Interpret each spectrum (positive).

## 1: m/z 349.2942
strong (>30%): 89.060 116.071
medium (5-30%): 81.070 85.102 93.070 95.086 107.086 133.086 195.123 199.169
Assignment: C19H41O5+; most likely C19H40O5 as [M+H]+. No structure assigned. A better scan would help confirm this. RT = 5.1 min.
Possible structures for C19H40O5 [M+H]+ (probability): 2-[2-[2-(2-undecoxyethoxy)ethoxy]ethoxy]ethanol, CCCCCCCCCCCOCCOCCOCCOCCO, p=0.30 | 2-[2-[2-[2-(3-methyldecoxy)ethoxy]ethoxy]ethoxy]ethanol, CCCCCCCC(C)CCOCCOCCOCCOCCO, p=0.04 | 2-[2-[2-[2-(2-methyldecoxy)ethoxy]ethoxy]ethoxy]ethanol, CCCCCCCCC(C)COCCOCCOCCOCCO, p=0.04 | 2-[2-[2-[2-(9-methyldecoxy)ethoxy]ethoxy]ethoxy]ethanol, CC(C)CCCCCCCCOCCOCCOCCOCCO, p=0.03 | none of these, p=0.59
Peak assignments: 81.070 = C6H9+ | 85.102 = C6H13+ | 93.070 = C7H9+ | 95.086 = C7H11+ | 107.086 = C8H11+ | 195.123 = C8H19O5+

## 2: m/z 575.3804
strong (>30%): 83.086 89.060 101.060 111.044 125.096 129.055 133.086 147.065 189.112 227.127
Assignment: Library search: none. Candidate ion formulas, none certain: C30H55O10+ (score 0.31, explains 96%). Fragments with one fitting formula: 129.055 C6H9O3+, 125.096 C8H13O+, 111.044 C6H7O2+, 101.060 C5H9O2+, 89.060 C4H9O2+, 83.086 C6H11+. RT = 5.1 min

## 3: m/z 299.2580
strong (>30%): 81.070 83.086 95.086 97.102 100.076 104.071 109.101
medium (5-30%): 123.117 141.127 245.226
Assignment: C18H35O3+; most likely C18H34O3 as [M+H]+. No structure assigned. RT = 5.1 min.
Possible structures for C18H34O3 [M+H]+ (probability): FA 18:1+1O, CCCCCCCCC1OC1CCCCCCCC(=O)O, p=0.22 | none of these, p=0.78
Peak assignments: 81.070 = C6H9+ | 83.086 = C6H11+ | 95.086 = C7H11+ | 97.102 = C7H13+ | 109.101 = C8H13+ | 123.117 = C9H15+ | 141.127 = C9H17O+ | 245.226 = C18H29+ (loss of 3 H2O)

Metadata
Listed for the study as a whole: Homo sapiens, environmental samples
Instrument: Orbitrap (Q-Exactive)
Study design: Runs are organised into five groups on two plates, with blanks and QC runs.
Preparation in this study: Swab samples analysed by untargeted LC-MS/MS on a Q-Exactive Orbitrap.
Sample metadata: material: swab
